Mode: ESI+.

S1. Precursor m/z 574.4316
mid (5 to 20%):
97.1016 [C7H13+], 95.0862 [C7H11+], 95.0497 [C6H7O+], 93.0704 [C7H9+], 91.0549 [C7H7+], 87.0448 [C4H7O2+], 81.0707 [C6H9+], 67.0551 [C5H7+], 57.0708 [C4H9+], 57.0343 [C3H5O+]
high (20 to 50%):
503.3732 [C31H51O5+ (loss of H9NO3)], 193.1225 [C12H17O2+], 83.0862 [C6H11+], 69.0708 [C5H9+], 55.0552 [C4H7+]
top (over 50%):
311.2584 [C19H35O3+], 267.1594 [C15H23O4+], 81.0342 [C5H5O+]
Annotation?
Tentative composition C31H60NO8+. CE 27.5.

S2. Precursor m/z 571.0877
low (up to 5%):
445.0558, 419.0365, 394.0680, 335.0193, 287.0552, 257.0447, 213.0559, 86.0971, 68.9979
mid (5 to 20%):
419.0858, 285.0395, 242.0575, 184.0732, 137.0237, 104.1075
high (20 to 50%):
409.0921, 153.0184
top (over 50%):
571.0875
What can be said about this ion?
Small ions: 104.1075 C5H14NO+, 86.0971 C5H12N+. Often a marker: 104.1075 (choline); isomers are possible. CE 27.5.

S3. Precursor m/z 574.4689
mid (5 to 20%):
123.1171 [C9H15+], 109.1016 [C8H13+], 93.0704 [C7H9+], 91.0549 [C7H7+], 87.0447 [C4H7O2+], 85.1019 [C6H13+], 71.0500 [C4H7O+], 69.0708 [C5H9+], 55.0551 [C4H7+]
high (20 to 50%):
313.2737 [C19H37O3+], 301.2010 [C16H29O5+], 95.0861 [C7H11+], 71.0864 [C5H11+], 67.0551 [C5H7+], 57.0708 [C4H9+]
top (over 50%):
539.4314 [C32H59O6+ (loss of H2O + NH3)], 481.3896 [C29H53O5+ (loss of C3H11NO2)], 81.0707 [C6H9+]
What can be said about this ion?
Tentative composition C32H64NO7+. CE 27.5.

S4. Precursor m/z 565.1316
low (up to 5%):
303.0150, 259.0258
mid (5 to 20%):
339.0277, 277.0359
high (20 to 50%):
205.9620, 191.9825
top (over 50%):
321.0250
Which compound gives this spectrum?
Ranked ion formulas (unconfirmed): C16H31N4O14P2+ (score 0.87, explains 86%). If C16H31N4O14P2+: fragments: 205.9620 CH6NO7P2+, 191.9825 CH8NO6P2+. CE 27.5.

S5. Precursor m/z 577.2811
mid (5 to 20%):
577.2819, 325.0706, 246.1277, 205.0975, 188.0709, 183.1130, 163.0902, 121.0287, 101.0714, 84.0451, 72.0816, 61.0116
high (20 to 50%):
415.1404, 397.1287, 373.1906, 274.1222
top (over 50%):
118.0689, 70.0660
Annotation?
Small ions: 101.0714 C4H9N2O+. CE 27.5.

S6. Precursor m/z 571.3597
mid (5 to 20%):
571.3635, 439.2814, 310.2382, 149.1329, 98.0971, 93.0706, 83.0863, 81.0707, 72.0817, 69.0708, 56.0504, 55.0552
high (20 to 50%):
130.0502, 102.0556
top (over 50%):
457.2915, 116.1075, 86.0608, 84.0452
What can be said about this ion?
Small ions: 149.1329 C11H17+, 130.0502 C5H8NO3+, 116.1075 C6H14NO+, 102.0556 C4H8NO2+, 98.0971 C6H12N+, 93.0706 C7H9+. CE 27.5.

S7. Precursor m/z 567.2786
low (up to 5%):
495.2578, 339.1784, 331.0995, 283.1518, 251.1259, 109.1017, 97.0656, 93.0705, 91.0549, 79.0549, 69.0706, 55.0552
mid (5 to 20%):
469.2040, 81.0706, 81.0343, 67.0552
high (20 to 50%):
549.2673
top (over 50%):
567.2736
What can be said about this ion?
Small ions: 109.1017 C8H13+, 93.0705 C7H9+, 91.0549 C7H7+, 81.0706 C6H9+. CE 27.5.

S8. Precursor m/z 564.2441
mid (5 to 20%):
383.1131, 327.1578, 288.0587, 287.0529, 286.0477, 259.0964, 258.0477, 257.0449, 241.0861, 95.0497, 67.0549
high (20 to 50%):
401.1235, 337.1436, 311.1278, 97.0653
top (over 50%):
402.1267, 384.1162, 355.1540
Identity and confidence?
Small ions: 97.0653 C6H9O+, 95.0497 C6H7O+. CE 27.5.

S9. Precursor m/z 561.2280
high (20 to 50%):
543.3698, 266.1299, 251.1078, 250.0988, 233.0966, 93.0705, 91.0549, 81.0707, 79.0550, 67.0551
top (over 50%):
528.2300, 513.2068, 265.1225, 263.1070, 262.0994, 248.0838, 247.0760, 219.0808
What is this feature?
Ranked ion formulas (unconfirmed): C36H33O6+ (score 0.67, explains 84%). Top candidate: [M+H]+ of C36H32O6. If C36H33O6+: main product ions: 513.2068 C35H29O4+, 265.1225 C18H17O2+, 263.1070 C18H15O2+, 251.1078 C17H15O2+, 247.0760 C17H11O2+, 233.0966 C17H13O+, 219.0808 C16H11O+, 93.0705 C7H9+, 91.0549 C7H7+, 81.0707 C6H9+, 79.0550 C6H7+, 67.0551 C5H7+. CE 27.5.

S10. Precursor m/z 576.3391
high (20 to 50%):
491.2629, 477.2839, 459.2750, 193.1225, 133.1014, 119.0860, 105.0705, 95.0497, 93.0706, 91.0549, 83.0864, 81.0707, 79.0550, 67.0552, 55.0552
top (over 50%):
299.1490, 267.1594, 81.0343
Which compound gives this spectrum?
Small ions: 133.1014 C10H13+, 119.0860 C9H11+, 105.0705 C8H9+, 95.0497 C6H7O+, 91.0549 C7H7+. Often a marker: 91.0549 (benzyl or tropylium); isomers are possible. CE 27.5.

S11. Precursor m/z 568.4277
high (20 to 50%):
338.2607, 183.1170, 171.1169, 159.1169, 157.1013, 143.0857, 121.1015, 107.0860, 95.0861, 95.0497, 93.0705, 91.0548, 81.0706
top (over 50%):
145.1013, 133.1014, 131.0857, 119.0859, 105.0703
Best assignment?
Small ions: 171.1169 C13H15+, 159.1169 C12H15+, 157.1013 C12H13+, 145.1013 C11H13+, 143.0857 C11H11+, 133.1014 C10H13+, 131.0857 C10H11+, 121.1015 C9H13+, 119.0859 C9H11+, 107.0860 C8H11+, 105.0703 C8H9+, 95.0861 C7H11+, 95.0497 C6H7O+, 93.0705 C7H9+, 91.0548 C7H7+. Often a marker: 91.0548 (benzyl or tropylium); isomers are possible. CE 27.5.

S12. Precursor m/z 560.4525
mid (5 to 20%):
287.1853 [C15H27O5+], 137.0962 [C9H13O+], 119.0860 [C9H11+], 93.0704 [C7H9+], 85.1018 [C6H13+], 83.0861 [C6H11+], 79.0550 [C6H7+], 71.0864 [C5H11+], 71.0501 [C4H7O+], 69.0707 [C5H9+]
high (20 to 50%):
525.4163 [C31H57O6+ (loss of H2O + NH3)], 313.2739 [C19H37O3+], 109.1017 [C8H13+], 95.0861 [C7H11+], 81.0706 [C6H9+], 57.0708 [C4H9+]
top (over 50%):
467.3743 [C28H51O5+ (loss of C3H11NO2)], 67.0551 [C5H7+]
Which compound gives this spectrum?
Tentative composition C31H62NO7+. CE 27.5.

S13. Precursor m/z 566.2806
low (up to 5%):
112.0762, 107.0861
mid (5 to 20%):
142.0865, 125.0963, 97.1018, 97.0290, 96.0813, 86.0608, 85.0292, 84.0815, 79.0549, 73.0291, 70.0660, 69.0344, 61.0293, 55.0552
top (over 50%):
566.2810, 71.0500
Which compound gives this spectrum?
Small ions: 142.0865 C7H12NO2+, 125.0963 C8H13O+, 112.0762 C6H10NO+, 107.0861 C8H11+, 97.1018 C7H13+, 97.0290 C5H5O2+, 96.0813 C6H10N+, 84.0815 C5H10N+, 73.0291 C3H5O2+. CE 27.5.

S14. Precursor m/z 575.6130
mid (5 to 20%):
540.4337, 93.0705 [C7H9+], 91.0548
high (20 to 50%):
482.3923, 123.1173 [C9H15+], 111.1172 [C8H15+], 109.1015 [C8H13+], 97.1017 [C7H13+], 85.1018 [C6H13+], 83.0863 [C6H11+], 79.0550 [C6H7+], 55.0551 [C4H7+]
top (over 50%):
95.0861 [C7H11+], 81.0706 [C6H9+], 71.0864 [C5H11+], 69.0708 [C5H9+], 67.0551 [C5H7+], 57.0708 [C4H9+]
Identity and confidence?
Tentative composition C40H79O+. (p = 0.81). CE 27.5.

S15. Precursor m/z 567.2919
mid (5 to 20%):
567.2843, 420.2383 [C23H34NO6+ (loss of C5H9NO4)], 374.2329 [C22H32NO4+ (loss of C6H11NO6)], 291.1956 [C18H27O3+], 131.0858 [C10H11+], 117.0702 [C9H9+], 105.0703 [C8H9+], 93.0706 [C7H9+], 91.0548 [C7H7+], 81.0706 [C6H9+], 79.0550 [C6H7+], 67.0551 [C5H7+], 56.0504 [C3H6N+]
high (20 to 50%):
273.1851 [C18H25O2+], 148.0605 [C5H10NO4+], 130.0502 [C5H8NO3+], 102.0555 [C4H8NO2+]
top (over 50%):
84.0451 [C4H6NO+]
Best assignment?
C28H43N2O10+; most likely C28H42N2O10 as [M+H]+. No structure assigned. Class: Carboxylic acids and derivatives. (p = 0.83). CE 27.5.

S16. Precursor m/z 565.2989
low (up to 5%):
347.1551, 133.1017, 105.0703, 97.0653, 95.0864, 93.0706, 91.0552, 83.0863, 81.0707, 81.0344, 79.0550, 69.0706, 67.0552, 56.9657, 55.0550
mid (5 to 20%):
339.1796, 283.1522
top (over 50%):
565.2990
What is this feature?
The ion at 283.1522 would be the monomer if this is a proton-bound dimer. Small ions: 133.1017 C10H13+, 105.0703 C8H9+, 97.0653 C6H9O+, 93.0706 C7H9+. CE 27.5.

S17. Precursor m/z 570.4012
mid (5 to 20%):
225.1116, 105.0704 [C8H9+], 95.0860 [C7H11+], 79.0550 [C6H7+], 67.0550 [C5H7+]
high (20 to 50%):
161.0962 [C11H13O+], 133.1016 [C10H13+], 133.0865, 93.0706 [C7H9+], 91.0549 [C7H7+], 89.0604, 83.0863 [C6H11+], 81.0707 [C6H9+], 69.0708 [C5H9+], 55.0552 [C4H7+]
top (over 50%):
535.3638 [C31H51O7+ (loss of H2O + NH3)], 311.2580 [C19H35O3+], 299.1491 [C15H23O6+]
Identity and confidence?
Tentative composition C31H56NO8+. CE 27.5.

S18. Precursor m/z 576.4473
mid (5 to 20%):
193.1227 [C12H17O2+], 129.0702 [C10H9+], 95.0861 [C7H11+], 95.0497 [C6H7O+], 91.0549 [C7H7+], 85.1017 [C6H13+], 79.0548 [C6H7+], 69.0706 [C5H9+], 67.0550 [C5H7+], 57.0343 [C3H5O+]
high (20 to 50%):
83.0863 [C6H11+], 81.0706 [C6H9+], 71.0863 [C5H11+], 57.0708 [C4H9+]
top (over 50%):
505.3890 [C31H53O5+ (loss of H9NO3)], 313.2736 [C19H37O3+], 267.1591 [C15H23O4+], 81.0342 [C5H5O+]
What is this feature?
Tentative composition C31H62NO8+. CE 27.5.

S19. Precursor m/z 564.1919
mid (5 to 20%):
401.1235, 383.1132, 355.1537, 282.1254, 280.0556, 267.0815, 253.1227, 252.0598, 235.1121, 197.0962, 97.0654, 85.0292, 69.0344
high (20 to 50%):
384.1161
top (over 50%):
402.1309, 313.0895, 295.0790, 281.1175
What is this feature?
Small ions: 97.0654 C6H9O+. CE 27.5.

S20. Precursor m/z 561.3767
low (up to 5%):
313.2777, 249.1335 [C11H21O6+], 163.1121 [C11H15O+], 135.1167 [C10H15+], 95.0861 [C7H11+], 93.0704 [C7H9+], 83.0863 [C6H11+], 81.0707 [C6H9+], 79.0549 [C6H7+], 71.0863 [C5H11+], 69.0707 [C5H9+], 67.0550 [C5H7+], 63.0386, 57.0708 [C4H9+], 57.0342 [C3H5O+]
mid (5 to 20%):
305.1363 [C15H22NaO5+], 249.1102 [C12H18NaO4+]
top (over 50%):
561.3769 [C31H54NaO7+ (precursor)]
What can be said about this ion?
Tentative composition C31H54NaO7+. (p = 0.69). CE 27.5.

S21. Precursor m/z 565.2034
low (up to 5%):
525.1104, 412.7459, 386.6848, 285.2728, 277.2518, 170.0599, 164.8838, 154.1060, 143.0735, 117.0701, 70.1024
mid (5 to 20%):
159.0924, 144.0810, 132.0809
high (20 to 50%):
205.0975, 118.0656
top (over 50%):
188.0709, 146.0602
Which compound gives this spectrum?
Ranked ion formulas (unconfirmed): C26H33N2O12+ (score 0.61, explains 74%). If C26H33N2O12+: fragments: 205.0975 C11H13N2O2+, 188.0709 C11H10NO2+, 170.0599 C11H8NO+, 159.0924 C10H11N2+, 146.0602 C9H8NO+, 144.0810 C10H10N+, 132.0809 C9H10N+, 118.0656 C8H8N+. CE 27.5.

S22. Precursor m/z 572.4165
high (20 to 50%):
519.3682 [C31H51O6+ (loss of 2 H2O + NH3)], 283.1537 [C15H23O5+], 209.1176 [C12H17O3+], 163.1121 [C11H15O+], 135.1172 [C10H15+], 97.1018 [C7H13+], 93.0705 [C7H9+], 83.0863 [C6H11+], 81.0706 [C6H9+], 81.0342 [C5H5O+], 79.0551 [C6H7+], 67.0551 [C5H7+], 57.0708 [C4H9+], 55.0552 [C4H7+]
top (over 50%):
537.3795 [C31H53O7+ (loss of H2O + NH3)], 311.2582 [C19H35O3+], 301.1651 [C15H25O6+], 69.0708 [C5H9+]
Identity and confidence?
Tentative composition C31H58NO8+. CE 27.5.

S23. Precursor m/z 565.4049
high (20 to 50%):
299.2013 [C20H27O2+], 273.1854 [C18H25O2+], 135.1171 [C10H15+], 131.0859 [C10H11+], 95.0863 [C7H11+], 93.0705 [C7H9+], 91.0549 [C7H7+], 81.0706 [C6H9+], 67.0551 [C5H7+]
top (over 50%):
565.4048 [C40H53O2+ (precursor)], 157.1015 [C12H13+], 145.1014 [C11H13+], 133.1014 [C10H13+], 121.1016 [C9H13+], 119.0860 [C9H11+], 109.1016 [C8H13+], 107.0860 [C8H11+], 105.0704 [C8H9+]
Annotation?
Tentatively CC(C#CC1=C(C)CC(O)CC1(C)C)=CC=CC(C)=CC=CC=C(C)C=CC=C(C)C#CC1C(C)=CC(O)CC1(C)C or a related isomer (C40H52O2, [M+H]+). Class: Prenol lipids. (p = 0.51). CE 27.5.
Candidates, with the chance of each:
  violaxanthin, CC(C=CC=C(C)C=CC12OC1(C)CC(O)CC2(C)C)=CC=CC=C(C)C=CC=C(C)C=CC12OC1(C)CC(O)CC2(C)C as [M+H-2H2O]+: 5%
  CC(C#CC1=C(C)CC(O)CC1(C)C)=CC=CC(C)=CC=CC=C(C)C=CC=C(C)C#CC1C(C)=CC(O)CC1(C)C as [M+H]+: 5%
  not listed: 90%

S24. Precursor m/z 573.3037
low (up to 5%):
393.2418, 239.2373 [C16H31O+], 81.0341 [C5H5O+], 57.0344 [C3H5O+], 55.0551
mid (5 to 20%):
256.2629, 109.1015 [C8H13+], 95.0861 [C7H11+], 85.1018 [C6H13+], 83.0862 [C6H11+], 81.0707 [C6H9+], 71.0864 [C5H11+], 69.0707 [C5H9+], 67.0552 [C5H7+]
high (20 to 50%):
155.0106 [C3H8O5P+], 98.9847 [H4O4P+], 57.0708 [C4H9+]
top (over 50%):
313.2738 [C19H37O3+]
Identity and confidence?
Likely the lipid LPI 16:0 (C25H49O12P, [M+H]+). (p = 0.79). CE 27.5.

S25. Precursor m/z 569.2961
mid (5 to 20%):
405.0822, 285.2209
high (20 to 50%):
433.0918, 303.2318 [C20H31O2+], 135.1170 [C10H15+], 133.1015 [C10H13+], 127.0393 [C6H7O3+], 121.1015 [C9H13+], 119.0858 [C9H11+], 109.0289 [C6H5O2+], 107.0861 [C8H11+], 105.0704 [C8H9+], 93.0704 [C7H9+], 85.0291 [C4H5O2+], 81.0342 [C5H5O+], 69.0343 [C4H5O+]
top (over 50%):
327.0503, 217.1702
Identity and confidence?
Tentative composition C29H45O11+. (p = 0.79). CE 27.5.

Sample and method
Study organism: Juncus setchuensis
Instrument: Q Exactive
Study: Reference metabolome of Juncus setchuensis, several tissues, redundant spectra removed
